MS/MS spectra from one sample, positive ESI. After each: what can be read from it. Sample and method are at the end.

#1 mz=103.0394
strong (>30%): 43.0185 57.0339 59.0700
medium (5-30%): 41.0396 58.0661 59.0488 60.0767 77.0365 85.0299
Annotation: Tentatively Acetoacetic acid, CC(=O)CC(=O)O (C4H6O3, [M+H]+). Confidence 0.61. It comes off at 26.7 min.
Structure candidates for C4H6O3 [M+H]+, most likely first: Acetoacetic acid, CC(=O)CC(=O)O (0.61) | something else (0.39)
Fragment ions: m/z 41.0396 C3H5+ | m/z 43.0185 C2H3O+ | m/z 57.0339 C3H5O+ | m/z 59.0488 C3H7O+

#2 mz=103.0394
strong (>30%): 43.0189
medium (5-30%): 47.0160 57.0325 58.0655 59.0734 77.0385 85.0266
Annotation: Precursor loses C2H4O2 to 43.0189. Candidate ion formulas, none certain: C4H7O3+ (44% of fragment height). Under C4H7O3+: fragments: 57.0325 C3H5O+, 43.0189 C2H3O+. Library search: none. It comes off at 25.5 min.

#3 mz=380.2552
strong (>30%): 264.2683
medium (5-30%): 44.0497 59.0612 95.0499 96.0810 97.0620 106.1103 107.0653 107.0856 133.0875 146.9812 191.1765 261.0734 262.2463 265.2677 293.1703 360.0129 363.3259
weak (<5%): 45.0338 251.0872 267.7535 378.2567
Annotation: Composition C18H39NO5P+; not identified further. It comes off at 26.7 min.

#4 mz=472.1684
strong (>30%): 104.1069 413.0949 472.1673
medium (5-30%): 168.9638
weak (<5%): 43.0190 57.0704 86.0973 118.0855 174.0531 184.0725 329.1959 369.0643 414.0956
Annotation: Precursor loses C3H9N to 413.0949. Small ions: 104.1069 C5H14NO+. Often a marker: 104.1069 (choline); isomers are possible. Formula: undetermined. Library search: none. It comes off at 27.0 min.

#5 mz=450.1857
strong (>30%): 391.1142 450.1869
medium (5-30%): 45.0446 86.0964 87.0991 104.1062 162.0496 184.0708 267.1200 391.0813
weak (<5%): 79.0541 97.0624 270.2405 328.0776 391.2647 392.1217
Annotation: Probably LPC 9:1;O2, C17H34NO9P, as [M+Na]+. Confidence 0.77. It comes off at 26.3 min.
Fragment ions: m/z 79.0541 C6H7+ | m/z 86.0964 C5H12N+ | m/z 104.1062 C5H14NO+ | m/z 267.1200 C12H20NaO5+ | m/z 391.1142 C14H25NaO9P+ | m/z 450.1869 precursor

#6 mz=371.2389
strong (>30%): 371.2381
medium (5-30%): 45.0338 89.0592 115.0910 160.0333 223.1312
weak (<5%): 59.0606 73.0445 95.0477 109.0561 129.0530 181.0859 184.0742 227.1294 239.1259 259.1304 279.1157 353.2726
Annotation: Small ions: 89.0592 C4H9O2+, 59.0606 C2H7N2+, 45.0338 C2H5O+. Often a marker: 89.0592 (polyethylene glycol unit); isomers are possible. Formula: undetermined. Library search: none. It comes off at 26.3 min.

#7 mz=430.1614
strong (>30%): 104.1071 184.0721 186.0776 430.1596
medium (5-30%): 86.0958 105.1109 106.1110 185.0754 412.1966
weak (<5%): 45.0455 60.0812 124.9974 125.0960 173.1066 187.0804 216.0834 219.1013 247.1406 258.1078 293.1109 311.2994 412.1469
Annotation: Small ions: 104.1071 C5H14NO+, 86.0958 C5H12N+, 60.0812 C3H10N+. Often a marker: 104.1071 (choline); isomers are possible. Candidate ion formulas, none certain: C21H24N3O7+ (78% of fragment height). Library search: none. It comes off at 27.0 min.

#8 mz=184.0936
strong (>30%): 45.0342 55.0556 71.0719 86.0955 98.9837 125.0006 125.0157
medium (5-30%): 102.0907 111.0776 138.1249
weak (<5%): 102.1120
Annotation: Likely formula C7H15NO3 ([M+Na]+, ion C7H15NNaO3+). Another ion of the same compound would help confirm this. Confidence 0.74. It comes off at 26.8 min.
Fragment ions: m/z 45.0342 C2H5O+ | m/z 86.0955 C5H12N+ | m/z 102.0907 C5H12NO+ | m/z 111.0776 C5H12NaO+

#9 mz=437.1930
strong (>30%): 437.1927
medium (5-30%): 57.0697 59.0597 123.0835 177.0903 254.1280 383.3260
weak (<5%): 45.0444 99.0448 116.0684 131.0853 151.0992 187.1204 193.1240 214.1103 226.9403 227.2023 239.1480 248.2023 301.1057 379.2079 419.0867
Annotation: Small ions: 131.0853 C10H11+, 99.0448 C5H7O2+, 59.0597 C2H7N2+, 57.0697 C4H9+. Formula: undetermined. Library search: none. It comes off at 25.6 min.

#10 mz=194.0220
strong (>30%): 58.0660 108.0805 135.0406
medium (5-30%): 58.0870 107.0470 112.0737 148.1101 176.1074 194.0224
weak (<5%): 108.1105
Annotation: Small ions: 58.0660 C3H8N+. Formula: undetermined. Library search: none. It comes off at 25.6 min.

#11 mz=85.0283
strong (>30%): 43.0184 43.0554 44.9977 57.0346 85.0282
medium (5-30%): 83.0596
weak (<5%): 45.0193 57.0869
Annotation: Composition C4H5O2+; not identified further. A better scan would help confirm this. Confidence 0.90. It comes off at 27.1 min.
Fragment ions: m/z 43.0184 C2H3O+ | m/z 44.9977 CHO2+ | m/z 57.0346 C3H5O+ | m/z 85.0282 precursor

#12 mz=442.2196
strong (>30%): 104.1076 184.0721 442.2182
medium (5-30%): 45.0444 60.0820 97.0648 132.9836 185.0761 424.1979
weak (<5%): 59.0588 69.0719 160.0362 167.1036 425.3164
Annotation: Ion formula probably C18H37NO9P+. Confidence 0.69. It comes off at 26.0 min.
Structure candidates for C18H36NO9P [M+H]+, most likely first: CC(=O)OC(COCCCCCCCC(=O)O)COP(=O)([O-])OCC[N+](C)(C)C (0.13) | something else (0.87)
Fragment ions: m/z 60.0820 C3H10N+ | m/z 97.0648 C6H9O+ | m/z 104.1076 C5H14NO+ | m/z 184.0721 C5H15NO4P+ | m/z 442.2182 precursor

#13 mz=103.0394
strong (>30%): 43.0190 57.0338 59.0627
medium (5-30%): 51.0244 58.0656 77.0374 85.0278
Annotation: Tentatively Acetoacetic acid, CC(=O)CC(=O)O (C4H6O3, [M+H]+). Confidence 0.59. It comes off at 27.3 min.
Structure candidates for C4H6O3 [M+H]+, most likely first: Acetoacetic acid, CC(=O)CC(=O)O (0.59) | something else (0.41)
Fragment ions: m/z 43.0190 C2H3O+ | m/z 57.0338 C3H5O+ | m/z 85.0278 C4H5O2+

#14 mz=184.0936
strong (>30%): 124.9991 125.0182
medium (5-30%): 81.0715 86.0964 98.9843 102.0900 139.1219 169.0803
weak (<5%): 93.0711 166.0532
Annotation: Ion formula probably C7H15NNaO3+. A better scan would help confirm this. Much of the strong signal is not assigned to this ion. It comes off at 25.6 min.

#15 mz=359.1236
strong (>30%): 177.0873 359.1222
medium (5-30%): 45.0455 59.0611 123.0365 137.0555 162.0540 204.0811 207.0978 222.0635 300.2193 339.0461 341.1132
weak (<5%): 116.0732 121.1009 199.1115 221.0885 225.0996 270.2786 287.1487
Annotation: Precursor loses H2O to 341.1132. Small ions: 121.1009 C9H13+, 59.0611 C2H7N2+. Formula: undetermined. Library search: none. It comes off at 26.7 min.

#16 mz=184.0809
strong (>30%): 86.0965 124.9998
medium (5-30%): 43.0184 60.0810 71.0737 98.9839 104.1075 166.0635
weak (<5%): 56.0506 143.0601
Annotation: Small ions: 86.0965 C5H12N+, 60.0810 C3H10N+, 43.0184 C2H3O+. Formula: undetermined. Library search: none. It comes off at 27.0 min.

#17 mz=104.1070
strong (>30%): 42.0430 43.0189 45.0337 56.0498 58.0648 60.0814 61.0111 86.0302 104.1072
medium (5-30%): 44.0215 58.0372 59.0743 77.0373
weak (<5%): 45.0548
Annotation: Tentatively Choline, C[N+](C)(C)CCO (C5H14NO, [M]+). This spectrum alone may not be enough to confirm it. Confidence 0.62. It comes off at 27.0 min.
Structure candidates for C5H14NO [M]+, most likely first: Choline, C[N+](C)(C)CCO (0.62) | something else (0.38)
Fragment ions: m/z 43.0189 C2H3O+ | m/z 45.0337 C2H5O+ | m/z 56.0498 C3H6N+ | m/z 58.0648 C3H8N+ | m/z 60.0814 C3H10N+ | m/z 104.1072 precursor

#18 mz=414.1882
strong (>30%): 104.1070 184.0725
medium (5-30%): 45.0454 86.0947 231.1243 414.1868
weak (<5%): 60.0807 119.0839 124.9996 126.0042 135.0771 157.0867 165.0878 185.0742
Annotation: Tentatively the lipid LPC 8:1;O2 (C16H32NO9P, [M+H]+). Confidence 0.92. It comes off at 27.3 min.
Fragment ions: m/z 104.1070 C5H14NO+ | m/z 124.9996 C2H6O4P+ | m/z 157.0867 C8H13O3+ | m/z 184.0725 C5H15NO4P+ | m/z 231.1243 C11H19O5+ | m/z 414.1868 precursor

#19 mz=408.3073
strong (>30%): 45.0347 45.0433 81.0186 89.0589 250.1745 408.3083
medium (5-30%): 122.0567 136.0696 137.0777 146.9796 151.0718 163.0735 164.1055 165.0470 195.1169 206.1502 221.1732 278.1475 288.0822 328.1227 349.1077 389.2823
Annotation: Small ions: 89.0589 C4H9O2+. Often a marker: 89.0589 (polyethylene glycol unit); isomers are possible. Formula: undetermined. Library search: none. It comes off at 26.8 min.

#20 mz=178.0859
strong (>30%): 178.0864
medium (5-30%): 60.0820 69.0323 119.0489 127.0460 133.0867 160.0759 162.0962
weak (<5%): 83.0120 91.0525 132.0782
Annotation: Likely formula C10H11NO2 ([M+H]+, ion C10H12NO2+). It comes off at 26.8 min.

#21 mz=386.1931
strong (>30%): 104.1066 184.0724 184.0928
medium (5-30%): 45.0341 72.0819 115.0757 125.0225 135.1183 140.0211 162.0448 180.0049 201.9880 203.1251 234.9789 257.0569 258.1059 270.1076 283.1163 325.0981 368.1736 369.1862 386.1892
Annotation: Tentatively the lipid LPC 7:0;O (C15H32NO8P, [M+H]+). Confidence 0.58. It comes off at 27.0 min.
Fragment ions: m/z 45.0341 C2H5O+ | m/z 72.0819 C4H10N+ | m/z 104.1066 C5H14NO+ | m/z 115.0757 C6H11O2+ | m/z 125.0225 C6H5O3+ | m/z 180.0049 C4H7NO5P+ | m/z 184.0724 C5H15NO4P+ | m/z 386.1892 precursor

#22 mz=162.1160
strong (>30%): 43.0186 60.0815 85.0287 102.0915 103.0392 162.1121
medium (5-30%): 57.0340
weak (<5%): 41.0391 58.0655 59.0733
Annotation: Formula: undetermined. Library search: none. It comes off at 27.1 min.

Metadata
Organism or sample type: Homo sapiens
Mass spectrometer: 6545 Q-TOF LC/MS
Study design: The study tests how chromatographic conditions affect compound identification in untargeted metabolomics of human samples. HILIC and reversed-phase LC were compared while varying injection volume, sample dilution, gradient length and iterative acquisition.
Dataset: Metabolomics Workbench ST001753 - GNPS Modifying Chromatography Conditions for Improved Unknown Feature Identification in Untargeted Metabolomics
Tags: GNPS
Accession: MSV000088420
